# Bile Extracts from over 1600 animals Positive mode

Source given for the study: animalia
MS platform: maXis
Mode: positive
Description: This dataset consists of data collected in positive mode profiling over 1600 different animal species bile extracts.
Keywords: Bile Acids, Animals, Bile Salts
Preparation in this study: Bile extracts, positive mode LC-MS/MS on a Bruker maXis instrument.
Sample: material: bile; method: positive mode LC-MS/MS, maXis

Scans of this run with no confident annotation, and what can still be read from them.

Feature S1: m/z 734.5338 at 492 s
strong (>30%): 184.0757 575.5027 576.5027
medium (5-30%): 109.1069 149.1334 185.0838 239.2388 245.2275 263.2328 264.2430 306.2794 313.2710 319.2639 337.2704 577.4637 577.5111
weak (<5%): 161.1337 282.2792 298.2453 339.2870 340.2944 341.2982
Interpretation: A weak lead: PS O-33:1, C39H76NO9P, [M+H]+.
Peaks:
  149.1334: C11H17+
  161.1337: C12H17+
  184.0757: C12H10NO+
  239.2388: C16H31O+
  245.2275: C18H29+
  306.2794: C20H36NO+
  319.2639: C21H35O2+
  575.5027: C37H67O4+
  576.5027: C36H66NO4+
  577.4637: C32H66O6P+

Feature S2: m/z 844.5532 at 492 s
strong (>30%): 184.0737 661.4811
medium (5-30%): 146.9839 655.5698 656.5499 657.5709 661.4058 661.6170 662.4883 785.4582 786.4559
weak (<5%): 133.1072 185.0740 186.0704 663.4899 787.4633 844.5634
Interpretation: Tentative composition C47H84KNO7P+. This ion alone may not settle the call.

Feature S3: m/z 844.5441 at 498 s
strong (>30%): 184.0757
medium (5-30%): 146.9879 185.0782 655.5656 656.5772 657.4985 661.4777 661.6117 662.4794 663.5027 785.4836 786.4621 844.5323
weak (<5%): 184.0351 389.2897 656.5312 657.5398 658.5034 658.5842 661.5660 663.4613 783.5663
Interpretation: A weak lead: PC 40:9;O, C48H78NO9P, [M+H]+.
Peaks:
  184.0757: C12H10NO+
  655.5656: C43H75O4+
  656.5772: C46H74NO+

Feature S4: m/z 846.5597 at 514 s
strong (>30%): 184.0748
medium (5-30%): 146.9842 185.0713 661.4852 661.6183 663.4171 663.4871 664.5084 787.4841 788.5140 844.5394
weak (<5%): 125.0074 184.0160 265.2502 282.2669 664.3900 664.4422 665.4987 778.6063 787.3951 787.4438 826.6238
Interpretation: Tentative composition C48H81NO9P+.
Peaks:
  146.9842: C4H4O4P+

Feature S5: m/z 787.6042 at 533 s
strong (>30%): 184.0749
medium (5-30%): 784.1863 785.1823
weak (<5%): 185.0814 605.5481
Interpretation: Tentative composition C44H85NO8P+. The selected precursor is its M+1 isotope peak.

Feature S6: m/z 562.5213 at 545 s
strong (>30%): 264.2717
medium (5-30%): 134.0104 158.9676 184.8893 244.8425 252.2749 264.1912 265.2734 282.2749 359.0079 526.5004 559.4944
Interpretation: The ion is C36H68NO3+. A better scan would help confirm this. Much of the strong signal is not assigned to this ion.

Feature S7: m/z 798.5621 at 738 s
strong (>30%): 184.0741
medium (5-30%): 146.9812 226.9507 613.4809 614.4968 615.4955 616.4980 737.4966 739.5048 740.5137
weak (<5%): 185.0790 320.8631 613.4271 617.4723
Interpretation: C44H81NO9P+; most likely C44H80NO9P as [M+H]+. No structure assigned. Likely class: Glycerophospholipids.
Peaks:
  146.9812: C3HNO6+•
  184.0741: C5H15NO4P+

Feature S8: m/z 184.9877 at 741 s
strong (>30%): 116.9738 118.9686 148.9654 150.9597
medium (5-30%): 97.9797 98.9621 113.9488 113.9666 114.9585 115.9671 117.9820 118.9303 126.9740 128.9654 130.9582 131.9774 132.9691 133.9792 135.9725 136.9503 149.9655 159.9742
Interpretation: Likely inorganic or metal-containing ion.
